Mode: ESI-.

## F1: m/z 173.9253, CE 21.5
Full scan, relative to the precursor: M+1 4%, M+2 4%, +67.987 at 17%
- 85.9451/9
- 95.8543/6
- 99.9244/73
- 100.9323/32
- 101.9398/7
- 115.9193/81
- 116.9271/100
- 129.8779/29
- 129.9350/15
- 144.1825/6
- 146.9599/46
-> Likely inorganic or metal-containing ion. Retention 15.8 min.

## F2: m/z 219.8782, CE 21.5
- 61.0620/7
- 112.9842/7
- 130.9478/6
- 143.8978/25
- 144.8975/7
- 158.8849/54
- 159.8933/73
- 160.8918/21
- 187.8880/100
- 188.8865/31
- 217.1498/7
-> Likely inorganic or metal-containing ion. Retention 15.8 min.

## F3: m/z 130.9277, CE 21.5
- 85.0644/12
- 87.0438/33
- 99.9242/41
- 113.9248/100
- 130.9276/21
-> Likely inorganic or metal-containing ion. Retention 15.8 min.

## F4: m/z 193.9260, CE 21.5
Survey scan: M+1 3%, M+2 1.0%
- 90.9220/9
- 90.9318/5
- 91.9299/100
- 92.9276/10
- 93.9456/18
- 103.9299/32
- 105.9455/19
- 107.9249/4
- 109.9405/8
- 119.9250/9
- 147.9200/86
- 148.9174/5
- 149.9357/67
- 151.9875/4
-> Likely inorganic or metal-containing ion. Retention 15.8 min.

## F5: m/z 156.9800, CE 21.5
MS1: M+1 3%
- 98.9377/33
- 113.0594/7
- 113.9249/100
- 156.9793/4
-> Likely inorganic or metal-containing ion. Retention 15.8 min.

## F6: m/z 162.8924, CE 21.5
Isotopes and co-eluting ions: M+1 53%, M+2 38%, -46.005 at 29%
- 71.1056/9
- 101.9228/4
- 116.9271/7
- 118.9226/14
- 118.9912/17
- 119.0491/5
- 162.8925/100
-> Likely inorganic or metal-containing ion. A better scan would help confirm this. Retention 15.8 min.

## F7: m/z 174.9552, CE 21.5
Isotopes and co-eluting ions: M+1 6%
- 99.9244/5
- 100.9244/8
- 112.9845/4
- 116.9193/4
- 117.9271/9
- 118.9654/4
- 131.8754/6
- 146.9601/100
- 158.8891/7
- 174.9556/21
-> Likely inorganic or metal-containing ion. Retention 15.8 min.

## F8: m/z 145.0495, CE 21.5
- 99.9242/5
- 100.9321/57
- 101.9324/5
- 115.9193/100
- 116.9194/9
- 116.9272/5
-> Likely inorganic or metal-containing ion. The spectrum may be mixed. Retention 15.8 min.

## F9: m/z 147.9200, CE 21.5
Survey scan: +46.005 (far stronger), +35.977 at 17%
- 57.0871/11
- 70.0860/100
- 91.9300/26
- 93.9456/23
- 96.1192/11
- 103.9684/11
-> Likely inorganic or metal-containing ion. A better scan would help confirm this. Retention 15.8 min.

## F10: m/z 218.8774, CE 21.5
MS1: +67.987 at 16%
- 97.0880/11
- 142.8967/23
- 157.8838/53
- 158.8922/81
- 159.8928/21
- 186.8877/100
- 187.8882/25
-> Likely inorganic or metal-containing ion. Retention 15.8 min.

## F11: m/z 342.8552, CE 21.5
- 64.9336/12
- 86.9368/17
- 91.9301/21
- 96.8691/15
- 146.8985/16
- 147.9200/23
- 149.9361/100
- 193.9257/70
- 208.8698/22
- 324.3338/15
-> Likely inorganic or metal-containing ion. Retention 15.8 min.

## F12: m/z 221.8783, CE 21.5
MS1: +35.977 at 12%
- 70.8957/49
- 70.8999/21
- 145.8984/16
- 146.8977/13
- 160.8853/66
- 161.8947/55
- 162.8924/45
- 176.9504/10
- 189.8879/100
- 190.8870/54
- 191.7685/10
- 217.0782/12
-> Likely inorganic or metal-containing ion. Retention 15.8 min.

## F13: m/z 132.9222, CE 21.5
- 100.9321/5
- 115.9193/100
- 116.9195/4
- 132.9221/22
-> Likely inorganic or metal-containing ion. A better scan would help confirm this. Retention 15.8 min.

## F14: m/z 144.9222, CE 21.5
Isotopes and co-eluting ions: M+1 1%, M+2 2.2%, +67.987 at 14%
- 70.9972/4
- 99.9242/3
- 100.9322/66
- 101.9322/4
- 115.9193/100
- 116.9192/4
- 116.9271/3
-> Likely inorganic or metal-containing ion. Retention 15.8 min.

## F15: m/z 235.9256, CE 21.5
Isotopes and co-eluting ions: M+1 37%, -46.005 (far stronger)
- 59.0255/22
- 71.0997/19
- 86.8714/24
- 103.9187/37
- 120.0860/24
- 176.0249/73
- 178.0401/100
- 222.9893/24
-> Likely inorganic or metal-containing ion. A better scan would help confirm this. Retention 15.8 min.

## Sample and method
Species: Solanum lycopersicum
MS platform: Thermo Q Exactive Plus Orbitrap
Preparation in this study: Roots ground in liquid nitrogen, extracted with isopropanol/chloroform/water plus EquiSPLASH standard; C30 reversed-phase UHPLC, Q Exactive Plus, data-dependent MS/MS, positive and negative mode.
Material: roots
Treatment: control (no waterlogging)
Method: C30 reversed phase, negative mode
Extract: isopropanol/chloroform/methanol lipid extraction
Strain: Moneymaker
Dataset: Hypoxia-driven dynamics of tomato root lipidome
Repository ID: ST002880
